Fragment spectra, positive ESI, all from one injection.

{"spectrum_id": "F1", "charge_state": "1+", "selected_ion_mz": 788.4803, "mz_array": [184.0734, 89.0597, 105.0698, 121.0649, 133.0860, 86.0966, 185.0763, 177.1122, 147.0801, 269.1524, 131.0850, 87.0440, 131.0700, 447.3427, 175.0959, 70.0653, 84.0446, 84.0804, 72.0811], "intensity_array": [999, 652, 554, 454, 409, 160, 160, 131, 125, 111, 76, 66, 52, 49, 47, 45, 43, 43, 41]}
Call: Small ions: 133.0860 C6H13O3+, 131.0850 C10H11+, 131.0700 C6H11O3+, 121.0649 C8H9O+, 105.0698 C8H9+, 89.0597 C4H9O2+, 87.0440 C4H7O2+, 86.0966 C5H12N+. No formula scored well. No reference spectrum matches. Eluted at 340 s.

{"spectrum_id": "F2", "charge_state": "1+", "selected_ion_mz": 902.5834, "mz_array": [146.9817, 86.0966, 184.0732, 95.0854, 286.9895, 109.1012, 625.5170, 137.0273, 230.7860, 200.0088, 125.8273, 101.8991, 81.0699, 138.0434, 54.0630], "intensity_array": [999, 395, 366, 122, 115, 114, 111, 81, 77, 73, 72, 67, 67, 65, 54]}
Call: Small ions: 109.1012 C8H13+, 95.0854 C7H11+, 86.0966 C5H12N+, 81.0699 C6H9+. No formula scored well. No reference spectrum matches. Eluted at 443 s.

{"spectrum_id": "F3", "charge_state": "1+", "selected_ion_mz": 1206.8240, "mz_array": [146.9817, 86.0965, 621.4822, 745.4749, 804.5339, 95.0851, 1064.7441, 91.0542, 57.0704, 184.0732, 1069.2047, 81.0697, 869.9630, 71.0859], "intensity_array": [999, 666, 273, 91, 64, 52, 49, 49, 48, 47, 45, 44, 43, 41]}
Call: Small ions: 95.0851 C7H11+, 86.0965 C5H12N+. No formula scored well. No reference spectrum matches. Eluted at 441 s.

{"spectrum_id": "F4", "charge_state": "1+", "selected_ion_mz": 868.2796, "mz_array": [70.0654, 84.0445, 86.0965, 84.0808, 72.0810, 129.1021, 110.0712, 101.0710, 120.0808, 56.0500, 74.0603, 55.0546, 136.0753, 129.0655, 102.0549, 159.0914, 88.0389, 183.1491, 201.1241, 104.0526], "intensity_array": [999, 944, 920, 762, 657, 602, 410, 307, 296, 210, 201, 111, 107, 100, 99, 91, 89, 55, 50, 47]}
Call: Small ions: 159.0914 C10H11N2+, 136.0753 C8H10NO+, 129.1021 C6H13N2O+, 129.0655 C5H9N2O2+, 120.0808 C8H10N+, 110.0712 C5H8N3+, 102.0549 C4H8NO2+, 101.0710 C4H9N2O+, 88.0389 C3H6NO2+, 86.0965 C5H12N+, 84.0808 C5H10N+, 84.0445 C4H6NO+, 74.0603 C3H8NO+, 72.0810 C4H10N+, 70.0654 C4H8N+, 56.0500 C3H6N+, 55.0546 C4H7+. No formula scored well. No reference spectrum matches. Eluted at 318 s.

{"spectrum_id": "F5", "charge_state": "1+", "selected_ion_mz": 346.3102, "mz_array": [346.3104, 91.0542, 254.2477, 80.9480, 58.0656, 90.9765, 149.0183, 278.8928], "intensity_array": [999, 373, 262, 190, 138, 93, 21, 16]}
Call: Tentatively CC(=O)CCCCCCCCCCCC[N+](C)(C)Cc1ccccc1 or a related isomer (C23H40NO, [M]+). Estimated probability 0.59. Eluted at 320 s.
Structure candidates for C23H40NO [M]+, most likely first: CC(=O)CCCCCCCCCCCC[N+](C)(C)Cc1ccccc1 0.59; none of these 0.41
Peaks: 346.3104: C23H40NO+ precursor; 254.2477: C16H32NO+ (loss of C7H8); 91.0542: C7H7+; 58.0656: C3H8N+

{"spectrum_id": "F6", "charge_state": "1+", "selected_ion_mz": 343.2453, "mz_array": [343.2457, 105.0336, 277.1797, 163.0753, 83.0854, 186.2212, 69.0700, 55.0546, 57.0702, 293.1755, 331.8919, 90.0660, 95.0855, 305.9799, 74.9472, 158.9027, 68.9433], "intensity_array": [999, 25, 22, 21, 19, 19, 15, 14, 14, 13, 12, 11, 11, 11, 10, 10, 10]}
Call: Ion formula C17H36NaO5+; adduct and structure open. This ion alone may not settle the call. Eluted at 356 s.

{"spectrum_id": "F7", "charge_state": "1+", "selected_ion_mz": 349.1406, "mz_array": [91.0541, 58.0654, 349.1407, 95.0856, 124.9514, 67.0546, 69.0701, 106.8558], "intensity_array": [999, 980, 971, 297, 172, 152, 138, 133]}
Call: Small ions: 95.0856 C7H11+, 91.0541 C7H7+, 69.0701 C5H9+, 67.0546 C5H7+, 58.0654 C3H8N+. Formula candidates: C18H25N2OS2+, score 0.39. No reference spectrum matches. Eluted at 362 s.

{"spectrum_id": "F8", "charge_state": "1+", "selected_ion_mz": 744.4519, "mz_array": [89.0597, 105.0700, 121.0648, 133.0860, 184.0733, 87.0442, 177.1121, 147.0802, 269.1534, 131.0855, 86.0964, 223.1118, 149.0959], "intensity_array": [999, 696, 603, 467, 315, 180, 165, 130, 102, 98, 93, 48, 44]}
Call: Formula candidates: C38H66NO13+, score 0.67. Assuming C38H66NO13+: fragment formulas: 269.1534 C18H21O2+, 223.1118 C16H15O+, 177.1121 C8H17O4+, 149.0959 C10H13O+, 147.0802 C10H11O+, 133.0860 C6H13O3+, 131.0855 C10H11+, 121.0648 C8H9O+, 105.0700 C8H9+, 89.0597 C4H9O2+, 87.0442 C4H7O2+. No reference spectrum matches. Eluted at 339 s.

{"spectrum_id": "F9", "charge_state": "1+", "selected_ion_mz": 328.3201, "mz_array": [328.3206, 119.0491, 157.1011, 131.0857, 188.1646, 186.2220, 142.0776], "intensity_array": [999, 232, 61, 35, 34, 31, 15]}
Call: Formula candidates: C20H42NO2+, score 0.71. Top candidate: [M+H]+ of C20H41NO2. Assuming C20H42NO2+: assigned ions: 188.1646 C10H22NO2+, 186.2220 C12H28N+. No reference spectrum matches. Eluted at 311 s.
